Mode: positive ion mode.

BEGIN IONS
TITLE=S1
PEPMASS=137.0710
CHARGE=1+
91.0546 5
94.0404 2
94.0655 7 C6H8N+ (HNCO lost)
95.0608 26 C5H7N2+ (C2H2O lost)
96.0447 2 C5H6NO+ (C2H3N lost)
109.0762 4 C6H9N2+ (CO lost)
110.0351 3
110.0602 2 C6H8NO+ (HCN lost)
119.0356 3
119.0490 3
131.0189 2
132.0198 1
133.0343 1
137.0709 100 precursor
END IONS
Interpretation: The ion is C7H9N2O+. A better scan would help confirm this. RT 17 s.

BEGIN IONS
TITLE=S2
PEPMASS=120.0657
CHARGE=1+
56.0502 49 C3H6N+ (CH2O2 + H2O lost)
56.9655 7
60.9512 23
72.0814 9
73.0847 16
74.0606 100 C3H8NO+ (CH2O2 lost)
84.0449 6 C4H6NO+ (2 H2O lost)
84.9602 11
91.0547 17
93.0451 14
102.0222 18
102.0553 22 C4H8NO2+ (H2O lost)
105.0035 18
120.0655 7 precursor
END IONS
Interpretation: [M+H]+ of C4H9NO3; a weak lead is threonine, CC(O)C(N)C(=O)O or something close to it. RT 19 s.
Candidates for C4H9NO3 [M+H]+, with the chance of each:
0.45 threonine, CC(O)C(N)C(=O)O
0.55 other

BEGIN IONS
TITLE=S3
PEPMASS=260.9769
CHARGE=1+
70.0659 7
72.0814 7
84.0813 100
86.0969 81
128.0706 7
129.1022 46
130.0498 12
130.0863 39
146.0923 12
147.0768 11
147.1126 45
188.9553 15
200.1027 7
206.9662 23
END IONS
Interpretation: No formula scored well. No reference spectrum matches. RT 20 s.

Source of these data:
Organism or sample type: Rattus norvegicus
Mass spectrometer: Q Exactive
Material: feces
Treatment: control diet
Extract: methanol-water methanol-water (1:1)
Time: time point 2
Method: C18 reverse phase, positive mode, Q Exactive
Strain: Sprague Dawley
Latitude and longitude as deposited: 42.06 N, 87.67 W
Data set: ONR Primary - Stool and Plasma
